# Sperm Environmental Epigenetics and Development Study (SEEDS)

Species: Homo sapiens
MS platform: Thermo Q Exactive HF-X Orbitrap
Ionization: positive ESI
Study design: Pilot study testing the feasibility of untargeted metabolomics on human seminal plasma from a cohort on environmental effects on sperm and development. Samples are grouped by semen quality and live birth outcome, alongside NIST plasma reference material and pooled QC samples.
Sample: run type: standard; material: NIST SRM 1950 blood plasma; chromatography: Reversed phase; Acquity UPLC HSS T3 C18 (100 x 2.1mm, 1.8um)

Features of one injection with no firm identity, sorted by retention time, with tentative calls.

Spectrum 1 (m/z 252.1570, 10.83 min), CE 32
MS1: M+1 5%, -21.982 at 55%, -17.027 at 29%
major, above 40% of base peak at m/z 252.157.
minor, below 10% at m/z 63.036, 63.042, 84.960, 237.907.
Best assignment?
Ion formula C12H23NNaO3+; adduct and structure open. Another ion of the same compound would help confirm this.

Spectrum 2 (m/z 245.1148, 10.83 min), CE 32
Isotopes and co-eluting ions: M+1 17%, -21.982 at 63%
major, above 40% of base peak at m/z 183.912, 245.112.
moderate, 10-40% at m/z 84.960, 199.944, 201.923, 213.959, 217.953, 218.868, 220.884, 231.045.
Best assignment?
Reads as inorganic or metal-containing ion. (p = 0.80)

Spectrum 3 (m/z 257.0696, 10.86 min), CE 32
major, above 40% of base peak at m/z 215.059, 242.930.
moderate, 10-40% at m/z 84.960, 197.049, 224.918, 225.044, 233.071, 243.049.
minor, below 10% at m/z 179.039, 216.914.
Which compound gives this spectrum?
Mass differences fit C2H2O to 215.059, C2H4O2 to 197.049. Formula: undetermined. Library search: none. The spectrum may be mixed.

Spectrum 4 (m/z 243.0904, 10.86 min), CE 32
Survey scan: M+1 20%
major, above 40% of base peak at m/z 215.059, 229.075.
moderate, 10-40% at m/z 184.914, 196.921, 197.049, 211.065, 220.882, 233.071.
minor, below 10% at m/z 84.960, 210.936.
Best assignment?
Mass differences fit C2H4 to 215.059, CH4O to 211.065, C2H6O to 197.049. Formula: undetermined. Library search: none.

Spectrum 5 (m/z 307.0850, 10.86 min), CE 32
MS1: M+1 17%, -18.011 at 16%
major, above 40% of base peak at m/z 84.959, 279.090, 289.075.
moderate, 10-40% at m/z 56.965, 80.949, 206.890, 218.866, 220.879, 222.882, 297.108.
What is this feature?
Mass differences fit H2O to 289.075, CO to 279.090. Formula: undetermined. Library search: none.

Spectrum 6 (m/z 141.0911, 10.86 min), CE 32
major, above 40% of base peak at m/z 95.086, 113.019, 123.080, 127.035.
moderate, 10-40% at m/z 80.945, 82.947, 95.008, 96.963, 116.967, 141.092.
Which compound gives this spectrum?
Best ion formula, uncertain: C8H13O2+. Much of the strong signal is not assigned to this ion. The spectrum may be mixed.

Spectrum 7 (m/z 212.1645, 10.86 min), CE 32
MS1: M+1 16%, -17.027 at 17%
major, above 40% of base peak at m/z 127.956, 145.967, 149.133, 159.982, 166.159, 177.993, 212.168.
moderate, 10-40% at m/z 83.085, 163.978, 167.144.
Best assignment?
Mass differences fit CH3NO to 167.144, CH2O2 to 166.159. Small ions: 167.144 C11H19O+, 166.159 C11H20N+, 149.133 C11H17+, 83.085 C6H11+. Formula: undetermined. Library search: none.

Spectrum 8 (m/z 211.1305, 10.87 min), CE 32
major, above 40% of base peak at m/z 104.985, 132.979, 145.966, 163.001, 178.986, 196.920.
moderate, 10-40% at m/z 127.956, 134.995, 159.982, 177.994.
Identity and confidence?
Formula: undetermined. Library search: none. The spectrum may be mixed.

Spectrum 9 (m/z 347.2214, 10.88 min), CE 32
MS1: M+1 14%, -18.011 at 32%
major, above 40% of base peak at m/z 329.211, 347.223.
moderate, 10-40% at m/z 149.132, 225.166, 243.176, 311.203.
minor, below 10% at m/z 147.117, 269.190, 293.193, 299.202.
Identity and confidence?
Ion formula C21H31O4+; adduct and structure open. A better scan would help confirm this. (p = 0.97).
Assigned peaks: 147.117 = C11H15+; 149.132 = C11H17+; 269.190 = C19H25O+; 329.211 = C21H29O3+; 347.223 = C21H31O4+ (precursor)

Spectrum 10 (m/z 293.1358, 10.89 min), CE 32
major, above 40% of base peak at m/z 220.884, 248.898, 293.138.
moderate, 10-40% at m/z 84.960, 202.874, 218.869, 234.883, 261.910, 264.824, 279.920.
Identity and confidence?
Reads as inorganic or metal-containing ion. (p = 0.80) The spectrum may be mixed.

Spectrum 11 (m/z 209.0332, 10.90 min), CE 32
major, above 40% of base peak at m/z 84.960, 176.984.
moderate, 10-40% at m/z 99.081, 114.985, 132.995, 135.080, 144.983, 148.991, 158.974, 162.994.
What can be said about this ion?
Reads as inorganic or metal-containing ion. (p = 0.80) The spectrum may be mixed.

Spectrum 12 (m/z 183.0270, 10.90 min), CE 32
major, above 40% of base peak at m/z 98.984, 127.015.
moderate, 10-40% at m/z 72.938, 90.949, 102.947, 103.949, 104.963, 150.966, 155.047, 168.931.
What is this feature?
Reads as inorganic or metal-containing ion. (p = 0.80) The spectrum may be mixed.

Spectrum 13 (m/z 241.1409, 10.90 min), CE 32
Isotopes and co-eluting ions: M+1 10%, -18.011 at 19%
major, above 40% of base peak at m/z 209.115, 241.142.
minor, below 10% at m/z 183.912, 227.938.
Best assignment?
Best ion formula, uncertain: C11H22NaO4+. A better scan would help confirm this. (p = 0.79).
Assigned peaks: 209.115 = C10H18NaO3+; 241.142 = C11H22NaO4+ (precursor)

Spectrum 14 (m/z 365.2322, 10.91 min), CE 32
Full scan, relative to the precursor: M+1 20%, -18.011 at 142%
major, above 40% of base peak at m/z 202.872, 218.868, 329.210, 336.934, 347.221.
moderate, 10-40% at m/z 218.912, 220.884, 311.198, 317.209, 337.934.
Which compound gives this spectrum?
Ion formula C21H33O5+; adduct and structure open. A better scan would help confirm this.

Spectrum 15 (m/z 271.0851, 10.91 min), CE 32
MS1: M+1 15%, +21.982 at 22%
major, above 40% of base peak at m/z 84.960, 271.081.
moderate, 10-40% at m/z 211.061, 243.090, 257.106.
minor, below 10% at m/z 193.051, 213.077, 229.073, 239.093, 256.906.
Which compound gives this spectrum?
Reads as calcium adduct ion (CaC11H19O5+). (p = 0.52)

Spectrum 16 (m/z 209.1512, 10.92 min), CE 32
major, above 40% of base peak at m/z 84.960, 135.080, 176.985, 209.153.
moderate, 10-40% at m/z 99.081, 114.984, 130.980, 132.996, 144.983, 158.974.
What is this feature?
Small ions: 135.080 C9H11O+, 99.081 C6H11O+. Formula: undetermined. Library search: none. The spectrum may be mixed.

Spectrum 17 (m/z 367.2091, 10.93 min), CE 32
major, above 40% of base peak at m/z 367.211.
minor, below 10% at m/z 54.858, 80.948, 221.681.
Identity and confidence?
Best ion formula, uncertain: C18H32NaO6+. A better scan would help confirm this.

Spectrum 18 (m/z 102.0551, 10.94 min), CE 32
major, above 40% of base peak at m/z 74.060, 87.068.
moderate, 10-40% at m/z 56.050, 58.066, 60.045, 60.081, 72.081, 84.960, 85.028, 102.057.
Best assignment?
Ion C4H8NO2+, likely [M+H]+ of C4H7NO2; structure open. The spectrum may be mixed.

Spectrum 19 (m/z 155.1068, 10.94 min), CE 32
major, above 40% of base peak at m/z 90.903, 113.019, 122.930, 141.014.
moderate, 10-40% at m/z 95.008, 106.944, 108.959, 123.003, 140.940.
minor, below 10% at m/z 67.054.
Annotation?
Ion formula C9H15O2+; adduct and structure open. Possibly formed in the source. Much of the strong signal is not assigned to this ion. The spectrum may be mixed.

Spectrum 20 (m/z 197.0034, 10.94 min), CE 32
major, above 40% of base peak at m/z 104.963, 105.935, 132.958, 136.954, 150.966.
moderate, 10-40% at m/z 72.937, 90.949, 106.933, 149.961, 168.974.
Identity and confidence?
Reads as inorganic or metal-containing ion. (p = 0.80) The spectrum may be mixed.

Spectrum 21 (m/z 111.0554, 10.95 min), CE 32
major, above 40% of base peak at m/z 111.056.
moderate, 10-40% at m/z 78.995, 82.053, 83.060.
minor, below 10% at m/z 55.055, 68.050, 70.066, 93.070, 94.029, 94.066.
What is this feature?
Ion C5H7N2O+, likely [M+H]+ of C5H6N2O; structure open. The spectrum may be mixed.

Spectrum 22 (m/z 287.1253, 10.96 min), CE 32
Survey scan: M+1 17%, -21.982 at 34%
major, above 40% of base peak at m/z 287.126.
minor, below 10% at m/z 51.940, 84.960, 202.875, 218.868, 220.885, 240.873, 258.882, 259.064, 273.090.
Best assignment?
Ion formula C15H20NaO4+; adduct and structure open. Another ion of the same compound would help confirm this.

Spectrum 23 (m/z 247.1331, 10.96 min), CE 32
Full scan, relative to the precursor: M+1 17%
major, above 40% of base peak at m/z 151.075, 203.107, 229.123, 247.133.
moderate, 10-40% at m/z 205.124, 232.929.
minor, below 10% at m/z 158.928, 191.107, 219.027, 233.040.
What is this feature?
Ion formula C15H19O3+; adduct and structure open. Class: Benzopyrans. (p = 1.00).
Assigned peaks: 151.075 = C9H11O2+; 191.107 = C12H15O2+; 203.107 = C13H15O2+; 229.123 = C15H17O2+; 247.133 = C15H19O3+ (precursor)
Ranked candidates for C15H20O4 [M+H-H2O]+: 30% Gamma-CEHC, Cc1c(O)cc2c(c1C)OC(C)(CCC(=O)O)CC2; 6% Cc1cc2c(c(C)c1O)CCC(C)(CCC(=O)O)O2; 4% Cc1cc(O)c(C)c2c1OC(C)(CCC(=O)O)CC2; 60% not listed

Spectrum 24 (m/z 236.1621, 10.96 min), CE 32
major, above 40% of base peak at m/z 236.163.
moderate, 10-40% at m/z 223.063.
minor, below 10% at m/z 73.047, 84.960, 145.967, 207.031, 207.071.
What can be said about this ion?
Reads as siloxane background ion. (p = 0.95) The spectrum may be mixed.

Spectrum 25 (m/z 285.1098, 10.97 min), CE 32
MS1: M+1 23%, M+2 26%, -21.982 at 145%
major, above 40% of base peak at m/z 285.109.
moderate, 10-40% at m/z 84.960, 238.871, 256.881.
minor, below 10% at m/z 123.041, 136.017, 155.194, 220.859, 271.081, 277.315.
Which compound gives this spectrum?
Ion formula C15H18NaO4+; adduct and structure open. Another ion of the same compound would help confirm this.

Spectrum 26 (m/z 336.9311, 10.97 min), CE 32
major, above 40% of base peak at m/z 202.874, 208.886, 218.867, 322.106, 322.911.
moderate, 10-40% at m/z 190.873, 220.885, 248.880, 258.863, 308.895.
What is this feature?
Reads as inorganic or metal-containing ion. (p = 0.80) The spectrum may be mixed.

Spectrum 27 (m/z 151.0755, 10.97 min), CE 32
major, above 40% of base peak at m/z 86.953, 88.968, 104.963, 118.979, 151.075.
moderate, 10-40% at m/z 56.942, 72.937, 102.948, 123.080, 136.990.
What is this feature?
Best ion formula, uncertain: C9H11O2+. Possibly formed in the source. Much of the strong signal is not assigned to this ion. The spectrum may be mixed.

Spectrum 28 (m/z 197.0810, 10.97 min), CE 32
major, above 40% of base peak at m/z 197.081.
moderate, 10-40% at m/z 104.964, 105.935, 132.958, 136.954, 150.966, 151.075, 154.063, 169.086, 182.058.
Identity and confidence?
Ion C10H13O4+, likely [M+H]+ of C10H12O4; structure open. The spectrum may be mixed.

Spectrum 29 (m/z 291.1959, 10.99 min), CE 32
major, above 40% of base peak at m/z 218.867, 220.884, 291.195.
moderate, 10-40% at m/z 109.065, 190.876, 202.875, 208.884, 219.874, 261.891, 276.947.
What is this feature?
Reads as inorganic or metal-containing ion. (p = 0.80) The spectrum may be mixed.

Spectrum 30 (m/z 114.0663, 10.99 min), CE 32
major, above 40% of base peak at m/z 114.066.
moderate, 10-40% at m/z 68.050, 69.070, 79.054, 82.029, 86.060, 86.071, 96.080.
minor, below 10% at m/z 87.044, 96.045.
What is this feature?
Ion formula C4H8N3O+; adduct and structure open. The spectrum may be mixed.

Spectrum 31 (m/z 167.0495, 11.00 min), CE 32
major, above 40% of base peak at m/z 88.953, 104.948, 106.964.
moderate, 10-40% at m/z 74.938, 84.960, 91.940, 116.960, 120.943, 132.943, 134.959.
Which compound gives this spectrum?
Reads as inorganic or metal-containing ion. (p = 0.80) The spectrum may be mixed.

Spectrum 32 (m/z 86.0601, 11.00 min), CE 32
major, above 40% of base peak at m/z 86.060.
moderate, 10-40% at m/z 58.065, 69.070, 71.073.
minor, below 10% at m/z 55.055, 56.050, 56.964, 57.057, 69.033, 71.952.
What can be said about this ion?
Ion formula C4H8NO+; adduct and structure open. Possibly formed in the source. The spectrum may be mixed.

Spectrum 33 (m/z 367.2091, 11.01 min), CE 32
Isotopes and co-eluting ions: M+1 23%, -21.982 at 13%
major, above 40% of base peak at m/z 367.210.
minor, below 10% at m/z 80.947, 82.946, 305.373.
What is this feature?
Best ion formula, uncertain: C18H32NaO6+. A better scan would help confirm this.

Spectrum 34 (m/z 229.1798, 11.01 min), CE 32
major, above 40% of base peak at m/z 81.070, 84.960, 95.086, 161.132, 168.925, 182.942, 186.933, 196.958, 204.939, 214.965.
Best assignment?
Ion C13H25O3+, likely [M+H]+ of C13H24O3; structure open. The spectrum may be mixed.
